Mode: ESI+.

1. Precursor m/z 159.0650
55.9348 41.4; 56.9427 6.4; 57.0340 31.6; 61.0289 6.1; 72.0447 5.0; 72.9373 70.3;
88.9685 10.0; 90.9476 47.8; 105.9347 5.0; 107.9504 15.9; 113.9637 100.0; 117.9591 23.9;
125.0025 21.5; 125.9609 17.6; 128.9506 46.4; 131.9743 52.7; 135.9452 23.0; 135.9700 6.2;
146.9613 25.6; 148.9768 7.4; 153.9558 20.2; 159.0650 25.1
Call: Likely inorganic or metal-containing ion. This scan alone may not settle the call. Observed at 0.0 min.

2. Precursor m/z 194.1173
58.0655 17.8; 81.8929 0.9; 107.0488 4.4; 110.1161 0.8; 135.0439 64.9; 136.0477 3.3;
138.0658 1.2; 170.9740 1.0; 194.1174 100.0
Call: Tentatively (4-carboxyphenyl)methyl-trimethylazanium, C[N+](C)(C)Cc1ccc(C(=O)O)cc1 or a related isomer (C11H16NO2, [M]+). Observed at 0.0 min.
Peak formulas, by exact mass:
58.0655 = C3H8N+ (C8H8O2 lost)
107.0488 = C7H7O+ (C4H9NO lost)
135.0439 = C8H7O2+ (C3H9N lost)
194.1174 = C11H16NO2+ (precursor)
Chance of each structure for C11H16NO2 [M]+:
(4-carboxyphenyl)methyl-trimethylazanium, C[N+](C)(C)Cc1ccc(C(=O)O)cc1, p=0.35
(3-carboxyphenyl)methyl-trimethylazanium, C[N+](C)(C)Cc1cccc(C(=O)O)c1, p=0.06
something else, p=0.59

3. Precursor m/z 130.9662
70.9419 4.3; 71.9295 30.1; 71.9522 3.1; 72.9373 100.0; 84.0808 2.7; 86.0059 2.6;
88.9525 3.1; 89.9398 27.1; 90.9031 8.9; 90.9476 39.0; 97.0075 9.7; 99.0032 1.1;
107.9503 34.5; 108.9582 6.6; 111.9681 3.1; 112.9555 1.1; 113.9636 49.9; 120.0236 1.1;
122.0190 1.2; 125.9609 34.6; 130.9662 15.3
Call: Likely inorganic or metal-containing ion. Observed at 0.0 min.

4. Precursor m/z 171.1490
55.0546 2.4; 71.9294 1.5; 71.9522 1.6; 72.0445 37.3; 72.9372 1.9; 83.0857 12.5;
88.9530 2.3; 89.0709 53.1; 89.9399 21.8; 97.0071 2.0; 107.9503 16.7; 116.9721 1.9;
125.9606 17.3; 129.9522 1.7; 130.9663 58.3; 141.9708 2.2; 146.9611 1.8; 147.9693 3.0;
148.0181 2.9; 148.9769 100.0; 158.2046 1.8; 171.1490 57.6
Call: Tentative composition C9H19N2O+. Some main peaks are unassigned, so the spectrum may be mixed. Observed at 0.1 min.

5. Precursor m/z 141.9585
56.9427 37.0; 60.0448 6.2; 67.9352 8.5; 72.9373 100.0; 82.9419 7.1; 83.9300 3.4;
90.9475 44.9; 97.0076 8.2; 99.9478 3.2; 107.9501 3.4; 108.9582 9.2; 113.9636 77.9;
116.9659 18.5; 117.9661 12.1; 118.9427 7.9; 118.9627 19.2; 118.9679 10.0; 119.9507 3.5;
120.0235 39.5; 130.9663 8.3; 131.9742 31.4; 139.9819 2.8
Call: Likely inorganic or metal-containing ion. Observed at 0.1 min.

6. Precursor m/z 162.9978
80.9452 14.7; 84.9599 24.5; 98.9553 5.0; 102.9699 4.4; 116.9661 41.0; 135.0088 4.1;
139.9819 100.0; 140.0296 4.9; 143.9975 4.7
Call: Likely inorganic or metal-containing ion. This scan alone may not settle the call. Observed at 0.1 min.

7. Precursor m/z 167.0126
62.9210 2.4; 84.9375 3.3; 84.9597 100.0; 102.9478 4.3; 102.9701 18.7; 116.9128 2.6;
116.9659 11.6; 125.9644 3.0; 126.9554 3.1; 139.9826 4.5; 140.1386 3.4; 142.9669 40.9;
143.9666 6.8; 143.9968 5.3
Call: Likely inorganic or metal-containing ion. Observed at 0.1 min.

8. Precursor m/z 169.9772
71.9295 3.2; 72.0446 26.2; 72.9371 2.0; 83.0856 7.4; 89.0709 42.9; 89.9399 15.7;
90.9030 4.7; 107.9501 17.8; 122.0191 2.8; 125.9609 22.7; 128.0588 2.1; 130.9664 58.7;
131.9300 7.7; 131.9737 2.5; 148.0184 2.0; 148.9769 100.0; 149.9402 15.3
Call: Likely inorganic or metal-containing ion. Observed at 0.1 min.

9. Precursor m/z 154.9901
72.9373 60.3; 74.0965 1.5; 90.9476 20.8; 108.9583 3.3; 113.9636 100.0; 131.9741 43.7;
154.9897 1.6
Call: Likely inorganic or metal-containing ion. Observed at 0.1 min.

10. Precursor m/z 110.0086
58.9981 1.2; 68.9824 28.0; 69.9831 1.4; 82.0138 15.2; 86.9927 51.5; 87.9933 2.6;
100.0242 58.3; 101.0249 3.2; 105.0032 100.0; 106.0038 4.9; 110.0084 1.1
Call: Probably not a sample metabolite as such: magnesium adduct ion, MgC3H4NO2+. Observed at 0.2 min.

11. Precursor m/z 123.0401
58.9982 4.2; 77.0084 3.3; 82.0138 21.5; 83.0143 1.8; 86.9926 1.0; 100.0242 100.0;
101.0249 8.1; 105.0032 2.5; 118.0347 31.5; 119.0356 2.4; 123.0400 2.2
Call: Probably not a sample metabolite as such: magnesium adduct ion, MgC4H7N2O+. Observed at 0.2 min.

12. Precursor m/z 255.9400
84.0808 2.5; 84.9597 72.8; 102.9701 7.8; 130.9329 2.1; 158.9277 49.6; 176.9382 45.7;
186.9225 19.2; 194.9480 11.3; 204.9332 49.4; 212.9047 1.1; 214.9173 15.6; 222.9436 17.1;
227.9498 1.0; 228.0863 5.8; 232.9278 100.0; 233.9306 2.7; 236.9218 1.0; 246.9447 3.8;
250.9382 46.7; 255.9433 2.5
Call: Likely inorganic or metal-containing ion. Observed at 0.2 min.

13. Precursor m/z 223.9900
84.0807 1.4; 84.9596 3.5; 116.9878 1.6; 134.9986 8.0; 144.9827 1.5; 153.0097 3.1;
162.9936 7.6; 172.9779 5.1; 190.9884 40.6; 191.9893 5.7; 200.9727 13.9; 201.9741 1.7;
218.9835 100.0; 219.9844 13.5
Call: Likely metal adduct ion. Observed at 0.2 min.

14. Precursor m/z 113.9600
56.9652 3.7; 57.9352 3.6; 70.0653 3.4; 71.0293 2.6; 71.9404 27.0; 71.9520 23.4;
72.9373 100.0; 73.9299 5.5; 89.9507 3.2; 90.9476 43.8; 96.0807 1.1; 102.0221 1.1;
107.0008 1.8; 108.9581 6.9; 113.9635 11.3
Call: Likely inorganic or metal-containing ion. Observed at 0.2 min.

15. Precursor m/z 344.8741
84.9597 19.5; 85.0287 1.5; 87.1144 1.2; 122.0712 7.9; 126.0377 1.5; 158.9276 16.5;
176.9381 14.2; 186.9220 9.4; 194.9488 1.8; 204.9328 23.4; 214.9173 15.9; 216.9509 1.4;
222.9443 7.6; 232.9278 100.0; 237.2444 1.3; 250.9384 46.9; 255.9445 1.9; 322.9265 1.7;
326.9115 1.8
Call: Likely inorganic or metal-containing ion. Observed at 0.2 min.

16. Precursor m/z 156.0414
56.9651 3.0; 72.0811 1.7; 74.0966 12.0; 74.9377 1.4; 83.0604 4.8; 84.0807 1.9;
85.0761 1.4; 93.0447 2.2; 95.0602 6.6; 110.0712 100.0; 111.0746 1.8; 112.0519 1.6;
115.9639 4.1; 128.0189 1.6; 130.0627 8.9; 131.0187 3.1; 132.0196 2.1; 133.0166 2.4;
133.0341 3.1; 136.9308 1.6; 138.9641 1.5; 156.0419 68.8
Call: Likely inorganic or metal-containing ion. This scan alone may not settle the call. Observed at 0.2 min.

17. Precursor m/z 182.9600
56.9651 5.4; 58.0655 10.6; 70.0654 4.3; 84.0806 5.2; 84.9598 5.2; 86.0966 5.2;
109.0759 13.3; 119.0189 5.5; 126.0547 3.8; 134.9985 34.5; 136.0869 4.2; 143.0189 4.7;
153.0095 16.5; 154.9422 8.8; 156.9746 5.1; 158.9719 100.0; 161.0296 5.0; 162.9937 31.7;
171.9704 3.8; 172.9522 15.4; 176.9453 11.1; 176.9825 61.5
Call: Unassigned. Observed at 0.2 min.

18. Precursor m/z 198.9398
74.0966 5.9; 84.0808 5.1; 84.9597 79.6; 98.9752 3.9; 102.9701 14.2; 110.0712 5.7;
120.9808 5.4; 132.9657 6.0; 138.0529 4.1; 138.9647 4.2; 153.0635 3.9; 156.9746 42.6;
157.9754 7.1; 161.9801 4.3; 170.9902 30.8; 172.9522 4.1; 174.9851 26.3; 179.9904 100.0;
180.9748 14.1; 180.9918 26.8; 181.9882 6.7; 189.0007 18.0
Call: Likely inorganic or metal-containing ion. Observed at 0.3 min.

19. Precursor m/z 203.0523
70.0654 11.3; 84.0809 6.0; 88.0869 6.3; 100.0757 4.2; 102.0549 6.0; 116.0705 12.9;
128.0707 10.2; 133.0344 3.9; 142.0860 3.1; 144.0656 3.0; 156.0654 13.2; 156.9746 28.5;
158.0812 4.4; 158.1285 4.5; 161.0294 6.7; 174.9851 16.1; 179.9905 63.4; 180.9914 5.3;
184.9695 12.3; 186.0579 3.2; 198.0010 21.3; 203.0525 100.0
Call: Unknown. Observed at 0.3 min.

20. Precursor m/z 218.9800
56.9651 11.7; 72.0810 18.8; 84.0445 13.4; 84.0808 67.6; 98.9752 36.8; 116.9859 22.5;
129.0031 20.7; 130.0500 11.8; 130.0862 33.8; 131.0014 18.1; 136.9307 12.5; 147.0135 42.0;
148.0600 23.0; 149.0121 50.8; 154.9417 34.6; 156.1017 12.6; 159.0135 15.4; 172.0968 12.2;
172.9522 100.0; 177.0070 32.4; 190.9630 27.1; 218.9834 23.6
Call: Likely inorganic or metal-containing ion. This scan alone may not settle the call. Observed at 0.3 min.

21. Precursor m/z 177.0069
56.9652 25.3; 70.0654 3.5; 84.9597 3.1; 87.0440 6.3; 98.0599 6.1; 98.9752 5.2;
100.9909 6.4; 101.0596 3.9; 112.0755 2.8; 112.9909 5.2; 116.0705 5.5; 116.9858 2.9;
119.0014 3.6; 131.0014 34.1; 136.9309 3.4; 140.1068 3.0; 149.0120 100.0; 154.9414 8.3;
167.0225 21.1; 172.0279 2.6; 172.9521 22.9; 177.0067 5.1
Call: Probably not a sample metabolite as such: calcium adduct ion, CaC4H9O5+. Observed at 0.3 min.

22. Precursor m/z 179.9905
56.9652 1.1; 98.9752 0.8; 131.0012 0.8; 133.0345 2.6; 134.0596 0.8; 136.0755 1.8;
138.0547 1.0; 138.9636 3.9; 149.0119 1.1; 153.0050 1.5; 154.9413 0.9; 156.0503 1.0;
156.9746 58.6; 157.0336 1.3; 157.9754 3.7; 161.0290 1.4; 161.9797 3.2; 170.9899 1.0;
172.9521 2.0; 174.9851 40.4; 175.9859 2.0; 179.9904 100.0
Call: Likely inorganic or metal-containing ion. Observed at 0.3 min.

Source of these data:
Organism: Mus musculus
Acquired on: Q Exactive
Sample: latitude and longitude as deposited: 42.06 N, 87.67 W; strain: C57BL/6N; sleep: ad libitum; material: stool; extract: methanol-water (1:1); time: post stress; treatment: MV; method: C18 reverse phase, positive mode, Q Exactive
Title: ONR Primary - Stool
